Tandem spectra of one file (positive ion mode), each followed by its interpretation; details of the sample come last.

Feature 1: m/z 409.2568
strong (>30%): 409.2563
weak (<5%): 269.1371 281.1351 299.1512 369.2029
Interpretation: Ion formula probably C23H37O6+. This scan alone may not settle the call. It comes off at 266 s.

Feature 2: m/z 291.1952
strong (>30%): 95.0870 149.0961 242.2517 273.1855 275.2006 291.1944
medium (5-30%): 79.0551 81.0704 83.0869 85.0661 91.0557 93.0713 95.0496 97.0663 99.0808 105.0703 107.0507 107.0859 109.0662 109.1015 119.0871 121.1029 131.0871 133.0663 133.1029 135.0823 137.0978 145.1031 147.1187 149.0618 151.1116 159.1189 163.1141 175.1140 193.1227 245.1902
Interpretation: The ion is C18H27O3+. It comes off at 267 s.

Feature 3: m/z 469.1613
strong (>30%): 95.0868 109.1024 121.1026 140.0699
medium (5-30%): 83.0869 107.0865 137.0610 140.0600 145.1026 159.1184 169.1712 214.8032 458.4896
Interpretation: Low-mass fragments fit 169.1712 C10H21N2+, 137.0610 C8H9O2+, 109.1024 C8H13+, 107.0865 C8H11+, 95.0868 C7H11+. It comes off at 268 s.

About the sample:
Organism listed for the study: Homo sapiens
Instrument: Q Exactive
Preparation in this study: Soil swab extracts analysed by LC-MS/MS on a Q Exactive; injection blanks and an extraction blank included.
This injection: treatment: corpse decomposition; material: soil beneath corpse left hip; health: post rupture; setting: pine forest; time: 12 days since placement
Data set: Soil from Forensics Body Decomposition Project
